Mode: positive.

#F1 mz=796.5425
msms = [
    (796.544,1.000,"C40H78NO14+ precursor"),
    (233.193,0.176),
    (133.086,0.168,"C6H13O3+"),
    (779.512,0.138,"C40H75O14+ (NH3 lost)"),
    (780.522,0.131),
    (277.216,0.087,"C18H29O2+"),
    (89.060,0.064),
    (243.115,0.044,"C19H15+"),
    (375.203,0.042,"C21H29NO5+•"),
    (177.107,0.038)
]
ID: Tentative composition C40H78NO14+. This scan alone may not settle the call. Retention 8.7 min.
Structure candidates for C40H74O14 [M+NH4]+, most likely first: 9% CCCCCCCCc1ccc(OCCOCCOCCOCCOCCOCCOCCOCCOCCOCCOCCOCCOCCO)cc1; 8% Triton X-100.13, CC(C)(C)CC(C)(C)c1ccc(OCCOCCOCCOCCOCCOCCOCCOCCOCCOCCOCCOCCOCCO)cc1; 83% something else

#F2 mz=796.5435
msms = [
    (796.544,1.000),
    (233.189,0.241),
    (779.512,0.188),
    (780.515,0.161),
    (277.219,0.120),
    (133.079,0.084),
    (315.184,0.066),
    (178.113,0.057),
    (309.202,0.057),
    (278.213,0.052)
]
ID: Tentative composition C40H78NO14+. This scan alone may not settle the call. Retention 8.8 min.

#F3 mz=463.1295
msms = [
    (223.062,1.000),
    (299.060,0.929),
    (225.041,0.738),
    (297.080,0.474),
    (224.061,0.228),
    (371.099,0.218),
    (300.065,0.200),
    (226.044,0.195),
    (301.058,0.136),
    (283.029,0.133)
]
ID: Unknown. Retention 9.2 min.

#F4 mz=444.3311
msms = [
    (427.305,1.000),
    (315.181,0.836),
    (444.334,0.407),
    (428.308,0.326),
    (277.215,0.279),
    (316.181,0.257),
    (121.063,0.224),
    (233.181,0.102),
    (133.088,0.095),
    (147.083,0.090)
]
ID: Ion formula C24H46NO6+; adduct and structure open. This scan alone may not settle the call. Retention 8.7 min.

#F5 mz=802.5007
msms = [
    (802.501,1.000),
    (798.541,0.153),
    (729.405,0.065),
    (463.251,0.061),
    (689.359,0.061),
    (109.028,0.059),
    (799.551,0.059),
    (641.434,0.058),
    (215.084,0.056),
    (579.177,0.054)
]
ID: By mass alone: 109.028 C6H5O2+. Retention 9.0 min.

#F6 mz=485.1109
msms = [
    (485.112,1.000,"C23H21F3N2NaO3S+ precursor"),
    (471.328,0.152),
    (225.059,0.053,"C9H9F3N2Na+"),
    (223.062,0.049,"C12H9FN2Na+"),
    (301.058,0.046),
    (359.206,0.045),
    (224.060,0.045),
    (299.085,0.040),
    (133.084,0.031),
    (277.216,0.030)
]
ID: Tentative composition C23H21F3N2NaO3S+. This ion alone may not settle the call. Retention 9.2 min.

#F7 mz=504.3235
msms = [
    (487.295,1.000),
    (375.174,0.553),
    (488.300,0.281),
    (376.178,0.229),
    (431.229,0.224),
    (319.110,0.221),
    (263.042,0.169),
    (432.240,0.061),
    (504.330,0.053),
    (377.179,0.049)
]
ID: Tentative composition C31H42N3O3+. This scan alone may not settle the call. Retention 8.9 min.

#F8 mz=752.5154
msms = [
    (752.518,1.000,"C38H74NO13+ precursor"),
    (277.215,0.251,"C18H29O2+"),
    (735.489,0.181,"C38H71O13+ (NH3 lost)"),
    (89.059,0.160,"C4H9O2+"),
    (233.190,0.130,"C16H25O+"),
    (87.044,0.126,"C4H7O2+"),
    (736.488,0.123),
    (121.064,0.108,"C8H9O+"),
    (133.084,0.103),
    (149.097,0.065)
]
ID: Tentative composition C38H74NO13+. Retention 9.2 min.

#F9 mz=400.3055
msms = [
    (271.154,1.000,"C14H23O5+"),
    (383.282,0.371),
    (121.072,0.178),
    (272.159,0.171),
    (133.086,0.131),
    (165.087,0.118),
    (209.119,0.109),
    (233.150,0.090),
    (233.187,0.090),
    (384.737,0.075)
]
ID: Tentatively Triton X-45(n=4), CC(C)(C)CC(C)(C)c1ccc(OCCOCCOCCOCCO)cc1 (C22H38O5, [M+NH4]+). Class: Benzene and substituted derivatives. This scan alone may not settle the call. Retention 9.1 min.
Structure candidates for C22H38O5 [M+NH4]+, most likely first: 52% Triton X-45(n=4), CC(C)(C)CC(C)(C)c1ccc(OCCOCCOCCOCCO)cc1; 48% something else

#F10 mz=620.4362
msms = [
    (620.436,1.000,"C32H62NO10+ precursor"),
    (603.409,0.342,"C32H59O10+ (NH3 lost)"),
    (277.217,0.161),
    (133.085,0.128,"C6H13O3+"),
    (604.412,0.115),
    (89.059,0.098,"C4H9O2+"),
    (121.065,0.091,"C8H9O+"),
    (233.188,0.058),
    (321.245,0.034),
    (177.111,0.028,"C8H17O4+")
]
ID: Tentatively Igepal CA, CC(C)(C)CC(C)(C)c1ccc(OCCOCCOCCOCCOCCOCCOCCOCCOCCO)cc1 (C32H58O10, [M+NH4]+). Class: Benzene and substituted derivatives. Retention 9.2 min.
Structure candidates for C32H58O10 [M+NH4]+, most likely first: 57% Igepal CA, CC(C)(C)CC(C)(C)c1ccc(OCCOCCOCCOCCOCCOCCOCCOCCOCCO)cc1; 13% CCCCCCCCc1ccc(OCCOCCOCCOCCOCCOCCOCCOCCOCCO)cc1; 30% something else

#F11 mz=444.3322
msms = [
    (427.304,1.000,"C24H43O6+ (NH3 lost)"),
    (315.181,0.563),
    (444.330,0.349,"C24H46NO6+ precursor"),
    (89.059,0.259),
    (121.062,0.217),
    (277.217,0.172),
    (233.189,0.147,"C16H25O+ (piece *CCOc1ccc(C(C)(C)CC(C)(C)C)cc1)"),
    (428.303,0.115),
    (177.110,0.109),
    (429.311,0.109)
]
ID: [M+NH4]+ of C24H42O6, probably CC(C)(C)CC(C)(C)c1ccc(OCCOCCOCCOCCOCCO)cc1. Class: Benzene and substituted derivatives. This scan alone may not settle the call. Retention 8.7 min.
Structure candidates for C24H42O6 [M+NH4]+, most likely first: 72% CC(C)(C)CC(C)(C)c1ccc(OCCOCCOCCOCCOCCO)cc1; 28% something else

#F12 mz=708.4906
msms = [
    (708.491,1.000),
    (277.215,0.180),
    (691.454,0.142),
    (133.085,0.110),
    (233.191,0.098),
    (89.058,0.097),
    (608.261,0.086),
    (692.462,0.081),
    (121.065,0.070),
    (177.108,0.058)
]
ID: Ion formula C36H70NO12+; adduct and structure open. This scan alone may not settle the call. Retention 9.2 min.

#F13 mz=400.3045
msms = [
    (271.153,1.000,"C14H23O5+"),
    (383.283,0.373),
    (272.156,0.186),
    (165.090,0.144,"C10H13O2+"),
    (384.285,0.127),
    (183.095,0.121),
    (234.205,0.101,"C12H28NO3+"),
    (328.043,0.101),
    (89.056,0.098),
    (227.123,0.098)
]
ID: Tentative composition C22H42NO5+. Retention 9.0 min.
Structure candidates for C22H38O5 [M+NH4]+, most likely first: 21% Triton X-45(n=4), CC(C)(C)CC(C)(C)c1ccc(OCCOCCOCCOCCO)cc1; 5% CCCCCC(C)(C)c1ccc(OCCOCCOCCOCCO)cc1; 74% something else

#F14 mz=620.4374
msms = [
    (620.436,1.000,"C32H62NO10+ precursor"),
    (603.408,0.269,"C32H59O10+ (NH3 lost)"),
    (604.417,0.103),
    (233.190,0.096,"C16H25O+"),
    (277.217,0.080),
    (133.082,0.060),
    (177.111,0.060,"C8H17O4+"),
    (89.061,0.031),
    (165.093,0.030),
    (265.165,0.029,"C12H25O6+")
]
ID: Tentatively Igepal CA, CC(C)(C)CC(C)(C)c1ccc(OCCOCCOCCOCCOCCOCCOCCOCCOCCO)cc1 (C32H58O10, [M+NH4]+). Class: Benzene and substituted derivatives. Retention 9.2 min.
Structure candidates for C32H58O10 [M+NH4]+, most likely first: 58% Igepal CA, CC(C)(C)CC(C)(C)c1ccc(OCCOCCOCCOCCOCCOCCOCCOCCOCCO)cc1; 13% CCCCCCCCc1ccc(OCCOCCOCCOCCOCCOCCOCCOCCOCCO)cc1; 29% something else

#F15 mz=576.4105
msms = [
    (576.411,1.000,"C30H58NO9+ precursor"),
    (559.380,0.438,"C30H55O9+ (NH3 lost)"),
    (277.215,0.143,"C18H29O2+ (piece *CCOCCOc1ccc(C(C)(C)CC(C)(C)C)cc1)"),
    (89.059,0.132,"C4H9O2+ (piece *CCOCCO)"),
    (560.388,0.124),
    (133.085,0.112,"C6H13O3+ (piece *CCOCCOCCO)"),
    (233.188,0.105,"C16H25O+ (piece *CCOc1ccc(C(C)(C)CC(C)(C)C)cc1)"),
    (447.261,0.083),
    (121.064,0.065,"C8H9O+"),
    (165.088,0.061)
]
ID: [M+NH4]+ of C30H54O9, probably Anapoe-X-114, CC(C)(C)CC(C)(C)c1ccc(OCCOCCOCCOCCOCCOCCOCCOCCO)cc1. Class: Benzene and substituted derivatives. Retention 9.2 min.
Structure candidates for C30H54O9 [M+NH4]+, most likely first: 73% Anapoe-X-114, CC(C)(C)CC(C)(C)c1ccc(OCCOCCOCCOCCOCCOCCOCCOCCO)cc1; 4% CCCCCCCCc1ccc(OCCOCCOCCOCCOCCOCCOCCOCCO)cc1; 23% something else

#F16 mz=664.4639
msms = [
    (664.462,1.000,"C34H66NO11+ precursor"),
    (647.435,0.265,"C34H63O11+ (NH3 lost)"),
    (233.189,0.199,"C16H25O+"),
    (277.215,0.172,"C18H29O2+"),
    (133.085,0.135,"C6H13O3+"),
    (177.111,0.088,"C8H17O4+"),
    (648.438,0.066),
    (89.058,0.057),
    (147.081,0.038),
    (535.301,0.038)
]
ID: Tentatively Oxtoxynol-10, CC(C)(C)CC(C)(C)c1ccc(OCCOCCOCCOCCOCCOCCOCCOCCOCCOCCO)cc1 (C34H62O11, [M+NH4]+). Class: Benzene and substituted derivatives. Retention 9.2 min.
Structure candidates for C34H62O11 [M+NH4]+, most likely first: 58% Oxtoxynol-10, CC(C)(C)CC(C)(C)c1ccc(OCCOCCOCCOCCOCCOCCOCCOCCOCCOCCO)cc1; 10% CCCCCCCCc1ccc(OCCOCCOCCOCCOCCOCCOCCOCCOCCOCCO)cc1; 4% CCCCCC(C)(C)c1ccc(OCCOCCOCCOCCOCCOCCOCCOCCOCCOCCO)cc1; 28% something else

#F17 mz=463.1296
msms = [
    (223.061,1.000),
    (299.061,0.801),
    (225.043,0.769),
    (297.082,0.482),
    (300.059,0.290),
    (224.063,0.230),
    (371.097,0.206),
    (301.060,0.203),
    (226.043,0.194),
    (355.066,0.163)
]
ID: No annotation. Retention 9.2 min.

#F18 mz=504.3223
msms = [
    (375.171,1.000,"C23H23N2O3+"),
    (487.295,0.965,"C31H39N2O3+ (NH3 lost)"),
    (431.232,0.359,"C27H31N2O3+ (C4H11N lost)"),
    (319.110,0.356),
    (488.301,0.231),
    (263.042,0.168),
    (320.107,0.123),
    (376.175,0.113),
    (432.238,0.104),
    (489.305,0.100)
]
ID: Tentative composition C31H42N3O3+. This scan alone may not settle the call. Retention 8.9 min.

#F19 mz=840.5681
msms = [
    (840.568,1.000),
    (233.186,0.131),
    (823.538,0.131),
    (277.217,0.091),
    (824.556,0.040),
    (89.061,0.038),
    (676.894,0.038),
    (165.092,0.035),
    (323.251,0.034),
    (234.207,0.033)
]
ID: Precursor loses NH3 to 823.538. Retention 8.8 min.

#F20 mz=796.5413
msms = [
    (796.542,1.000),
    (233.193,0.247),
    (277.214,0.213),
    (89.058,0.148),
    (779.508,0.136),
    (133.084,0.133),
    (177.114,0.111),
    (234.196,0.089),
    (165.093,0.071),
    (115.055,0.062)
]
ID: Tentative composition C40H78NO14+. This scan alone may not settle the call. Retention 8.8 min.

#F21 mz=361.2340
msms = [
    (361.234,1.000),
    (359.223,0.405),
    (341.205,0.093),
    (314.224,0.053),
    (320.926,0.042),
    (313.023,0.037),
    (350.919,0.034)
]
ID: Tentative composition C22H33O4+. This scan alone may not settle the call. Retention 8.9 min.

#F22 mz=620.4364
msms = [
    (620.437,1.000,"C32H62NO10+ precursor"),
    (603.409,0.229,"C32H59O10+ (NH3 lost)"),
    (604.414,0.126),
    (89.059,0.063,"C4H9O2+"),
    (233.190,0.059,"C16H25O+"),
    (133.085,0.057,"C6H13O3+"),
    (277.213,0.050),
    (177.111,0.039,"C8H17O4+"),
    (121.066,0.030),
    (149.093,0.027)
]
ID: Tentatively Igepal CA, CC(C)(C)CC(C)(C)c1ccc(OCCOCCOCCOCCOCCOCCOCCOCCOCCO)cc1 (C32H58O10, [M+NH4]+). Class: Benzene and substituted derivatives. Retention 9.2 min.
Structure candidates for C32H58O10 [M+NH4]+, most likely first: 57% Igepal CA, CC(C)(C)CC(C)(C)c1ccc(OCCOCCOCCOCCOCCOCCOCCOCCOCCO)cc1; 13% CCCCCCCCc1ccc(OCCOCCOCCOCCOCCOCCOCCOCCOCCO)cc1; 30% something else

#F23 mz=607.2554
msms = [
    (607.254,1.000,"C35H35N4O6+ precursor"),
    (579.261,0.132,"C34H35N4O5+ (CO lost)"),
    (547.232,0.100,"C33H31N4O4+ (C2H4O2 lost)"),
    (604.405,0.054),
    (519.223,0.048),
    (446.208,0.046),
    (475.207,0.040,"C29H31O6+"),
    (474.204,0.033,"C32H28NO3+"),
    (431.182,0.032),
    (89.059,0.031)
]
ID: Tentative composition C35H35N4O6+. This scan alone may not settle the call. Retention 8.9 min.

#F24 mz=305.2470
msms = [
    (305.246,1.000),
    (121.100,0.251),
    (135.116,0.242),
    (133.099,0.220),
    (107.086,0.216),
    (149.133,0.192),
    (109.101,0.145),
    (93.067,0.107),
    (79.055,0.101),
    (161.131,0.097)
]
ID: Ion formula C20H33O2+; adduct and structure open. Retention 8.7 min.

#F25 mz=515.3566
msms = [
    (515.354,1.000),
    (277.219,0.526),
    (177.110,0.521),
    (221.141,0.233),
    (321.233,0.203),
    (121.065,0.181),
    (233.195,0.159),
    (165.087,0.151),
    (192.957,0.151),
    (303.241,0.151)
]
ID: Tentative composition C28H51O8+. This scan alone may not settle the call. Much of the strong signal is not assigned to this ion. Retention 9.1 min.

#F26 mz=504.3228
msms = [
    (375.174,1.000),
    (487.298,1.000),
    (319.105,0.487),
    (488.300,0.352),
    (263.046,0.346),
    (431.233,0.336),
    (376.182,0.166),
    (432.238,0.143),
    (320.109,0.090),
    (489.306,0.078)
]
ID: Tentative composition C31H42N3O3+. This scan alone may not settle the call. Retention 8.9 min.

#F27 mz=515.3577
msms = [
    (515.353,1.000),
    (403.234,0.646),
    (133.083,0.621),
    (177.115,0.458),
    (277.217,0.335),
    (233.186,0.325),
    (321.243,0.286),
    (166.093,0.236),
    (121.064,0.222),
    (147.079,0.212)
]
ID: Tentative composition C28H51O8+. This scan alone may not settle the call. Much of the strong signal is not assigned to this ion. Retention 9.0 min.

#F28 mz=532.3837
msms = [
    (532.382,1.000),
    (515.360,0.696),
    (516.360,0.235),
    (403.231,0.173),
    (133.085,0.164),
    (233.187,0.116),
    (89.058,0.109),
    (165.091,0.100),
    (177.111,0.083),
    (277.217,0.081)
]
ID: Ion formula C28H54NO8+; adduct and structure open. This scan alone may not settle the call. Retention 9.2 min.

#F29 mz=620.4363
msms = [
    (620.438,1.000,"C32H62NO10+ precursor"),
    (603.408,0.296,"C32H59O10+ (NH3 lost)"),
    (604.415,0.084),
    (277.216,0.074,"C18H29O2+"),
    (233.189,0.064,"C16H25O+"),
    (89.059,0.064,"C4H9O2+"),
    (133.085,0.061,"C6H13O3+"),
    (147.078,0.031),
    (121.064,0.030,"C8H9O+"),
    (605.416,0.026)
]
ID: Tentatively Igepal CA, CC(C)(C)CC(C)(C)c1ccc(OCCOCCOCCOCCOCCOCCOCCOCCOCCO)cc1 (C32H58O10, [M+NH4]+). Class: Benzene and substituted derivatives. Retention 9.2 min.
Structure candidates for C32H58O10 [M+NH4]+, most likely first: 57% Igepal CA, CC(C)(C)CC(C)(C)c1ccc(OCCOCCOCCOCCOCCOCCOCCOCCOCCO)cc1; 13% CCCCCCCCc1ccc(OCCOCCOCCOCCOCCOCCOCCOCCOCCO)cc1; 30% something else

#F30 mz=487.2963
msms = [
    (431.234,1.000,"C25H36O4P+ (C4H8 lost)"),
    (487.296,0.824,"C29H44O4P+ precursor"),
    (375.171,0.741,"C21H28O4P+"),
    (471.331,0.523),
    (263.045,0.410,"C13H12O4P+"),
    (319.108,0.376,"C17H20O4P+"),
    (432.235,0.248),
    (376.174,0.216),
    (359.205,0.169),
    (472.335,0.162)
]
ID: C29H44O4P+; most likely C29H43O4P as [M+H]+. No structure assigned. Class: Organic phosphoric acids and derivatives. Retention 8.9 min.
Structure candidates for C29H43O4P [M+H]+, most likely first: 41% CC(C)(C)c1cc2c(c(C(C)(C)C)c1)OP(=O)(O)Oc1c(cc(C(C)(C)C)cc1C(C)(C)C)C2; 7% CC(C)(C)c1cc(C(C)(C)C)c2cc1Cc1cc(c(C(C)(C)C)cc1C(C)(C)C)OP(=O)(O)O2; 5% COP1(=O)Oc2c(cc(C(C)(C)C)cc2C(C)(C)C)-c2cc(C(C)(C)C)cc(C(C)(C)C)c2O1; 4% CC(C)(C)c1cc2c(cc1C(C)(C)C)OP(=O)(O)Oc1cc(C(C)(C)C)c(C(C)(C)C)cc1C2; 3% CC(C)(C)c1cc2c(c(C(C)(C)C)c1)Cc1c(cc(C(C)(C)C)cc1C(C)(C)C)OP(=O)(O)O2; 40% something else

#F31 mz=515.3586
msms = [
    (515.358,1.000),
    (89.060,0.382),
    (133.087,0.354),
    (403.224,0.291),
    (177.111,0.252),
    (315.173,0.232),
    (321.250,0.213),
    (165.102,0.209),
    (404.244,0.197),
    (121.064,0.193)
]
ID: Tentative composition C28H51O8+. This scan alone may not settle the call. Retention 8.9 min.

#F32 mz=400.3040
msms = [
    (271.153,1.000,"C14H23O5+"),
    (383.271,0.320),
    (121.063,0.148),
    (272.159,0.146),
    (89.059,0.107),
    (400.305,0.107,"C22H42NO5+ precursor"),
    (165.095,0.088),
    (165.118,0.081),
    (163.111,0.074,"C11H15O+"),
    (133.085,0.072)
]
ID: Tentatively Triton X-45(n=4), CC(C)(C)CC(C)(C)c1ccc(OCCOCCOCCOCCO)cc1 (C22H38O5, [M+NH4]+). Class: Benzene and substituted derivatives. This scan alone may not settle the call. Retention 9.1 min.
Structure candidates for C22H38O5 [M+NH4]+, most likely first: 52% Triton X-45(n=4), CC(C)(C)CC(C)(C)c1ccc(OCCOCCOCCOCCO)cc1; 48% something else

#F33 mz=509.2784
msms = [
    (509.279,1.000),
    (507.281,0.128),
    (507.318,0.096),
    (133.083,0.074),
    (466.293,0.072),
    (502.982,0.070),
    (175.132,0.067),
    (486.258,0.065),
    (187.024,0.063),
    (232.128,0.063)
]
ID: Tentative composition C29H43NaO4P+. This ion alone may not settle the call. Retention 9.0 min.

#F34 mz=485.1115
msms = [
    (485.111,1.000,"C23H21F3N2NaO3S+ precursor"),
    (471.330,0.125),
    (299.076,0.058),
    (359.208,0.047),
    (223.062,0.042),
    (225.058,0.040,"C11H13O3S+"),
    (301.057,0.034),
    (227.033,0.030),
    (224.059,0.021),
    (472.331,0.020)
]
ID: Tentative composition C23H21F3N2NaO3S+. This ion alone may not settle the call. Retention 9.2 min.

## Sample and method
Source: Citrus sinensis
Mass spectrometer: maXis 4G
Material: leaf
Extract: ethanol (100%)
Title: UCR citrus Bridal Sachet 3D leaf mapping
